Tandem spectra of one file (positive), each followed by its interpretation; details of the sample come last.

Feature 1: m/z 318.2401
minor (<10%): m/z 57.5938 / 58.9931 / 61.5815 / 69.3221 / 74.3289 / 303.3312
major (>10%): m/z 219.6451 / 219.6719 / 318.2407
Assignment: Ion formula C18H33NNaO2+; adduct and structure open. Another ion of the same compound would help confirm this. tR 5.5 min.

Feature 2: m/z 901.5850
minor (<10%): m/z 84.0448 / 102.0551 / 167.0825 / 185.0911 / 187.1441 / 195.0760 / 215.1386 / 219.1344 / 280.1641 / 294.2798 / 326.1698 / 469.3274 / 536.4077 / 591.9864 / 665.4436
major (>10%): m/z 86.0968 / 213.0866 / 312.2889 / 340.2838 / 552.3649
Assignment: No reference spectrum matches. No confident formula. Fragments with one fitting formula: 102.0551 C4H8NO2+, 86.0968 C5H12N+. tR 5.5 min.

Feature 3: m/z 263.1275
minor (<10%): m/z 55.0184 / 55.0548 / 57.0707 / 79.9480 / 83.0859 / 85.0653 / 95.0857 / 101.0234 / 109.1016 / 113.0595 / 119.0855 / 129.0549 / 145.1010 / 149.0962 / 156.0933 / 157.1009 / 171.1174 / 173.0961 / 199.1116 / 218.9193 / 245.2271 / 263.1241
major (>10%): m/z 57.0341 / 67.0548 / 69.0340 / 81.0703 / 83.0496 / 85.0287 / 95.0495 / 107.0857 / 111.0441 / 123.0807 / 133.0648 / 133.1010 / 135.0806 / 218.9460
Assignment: Assigned ions: 133.0648 C9H9O+, 123.0807 C8H11O+, 95.0495 C6H7O+. Likely formula C15H18O4 ([M+H]+, ion C15H19O4+). tR 5.6 min.

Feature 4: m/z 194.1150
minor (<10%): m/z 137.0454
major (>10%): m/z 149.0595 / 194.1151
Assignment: Ion formula C9H17NNaO2+; adduct and structure open. Another ion of the same compound would help confirm this. tR 5.7 min.

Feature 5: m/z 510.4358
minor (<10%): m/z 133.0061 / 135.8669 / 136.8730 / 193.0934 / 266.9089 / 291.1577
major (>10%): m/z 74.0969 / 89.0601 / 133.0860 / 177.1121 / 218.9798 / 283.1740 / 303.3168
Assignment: Ion formula probably C27H60NO7+. tR 5.8 min.

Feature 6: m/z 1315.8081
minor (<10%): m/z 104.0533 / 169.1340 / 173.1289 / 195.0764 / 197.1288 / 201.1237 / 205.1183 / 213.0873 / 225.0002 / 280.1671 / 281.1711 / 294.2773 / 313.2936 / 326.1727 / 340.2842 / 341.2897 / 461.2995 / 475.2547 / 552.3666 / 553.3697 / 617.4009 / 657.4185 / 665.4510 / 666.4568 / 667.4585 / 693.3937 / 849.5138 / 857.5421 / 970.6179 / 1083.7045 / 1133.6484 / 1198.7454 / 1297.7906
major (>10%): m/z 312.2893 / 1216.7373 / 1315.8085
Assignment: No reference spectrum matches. No confident formula. Fragments with one fitting formula: 173.1289 C8H17N2O2+, 169.1340 C9H17N2O+. tR 6.0 min.

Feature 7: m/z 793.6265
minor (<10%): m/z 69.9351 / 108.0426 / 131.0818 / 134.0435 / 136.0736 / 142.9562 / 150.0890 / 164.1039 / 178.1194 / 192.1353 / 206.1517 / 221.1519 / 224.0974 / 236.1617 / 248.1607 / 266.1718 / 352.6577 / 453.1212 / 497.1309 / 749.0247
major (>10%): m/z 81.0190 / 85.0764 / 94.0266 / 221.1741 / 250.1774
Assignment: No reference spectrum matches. No confident formula. Fragments with one fitting formula: 131.0818 C5H11N2O2+, 85.0764 C4H9N2+. tR 6.1 min.

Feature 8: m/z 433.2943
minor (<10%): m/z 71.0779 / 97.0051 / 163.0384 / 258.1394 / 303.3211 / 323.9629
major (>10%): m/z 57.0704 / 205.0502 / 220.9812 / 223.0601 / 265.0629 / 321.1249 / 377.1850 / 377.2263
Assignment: Fragment formulas: 223.0601 C11H11O5+, 205.0502 C11H9O4+, 163.0384 C9H7O3+, 57.0704 C4H9+. Ion formula probably C26H41O5+. tR 6.2 min.

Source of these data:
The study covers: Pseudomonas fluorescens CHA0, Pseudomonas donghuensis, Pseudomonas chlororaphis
Mass spectrometer: Q Exactive HF
Preparation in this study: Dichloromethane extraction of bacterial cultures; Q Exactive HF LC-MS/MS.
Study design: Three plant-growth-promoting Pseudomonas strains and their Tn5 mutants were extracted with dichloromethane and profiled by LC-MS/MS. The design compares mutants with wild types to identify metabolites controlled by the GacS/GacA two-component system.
Extract: dichloromethane
Study: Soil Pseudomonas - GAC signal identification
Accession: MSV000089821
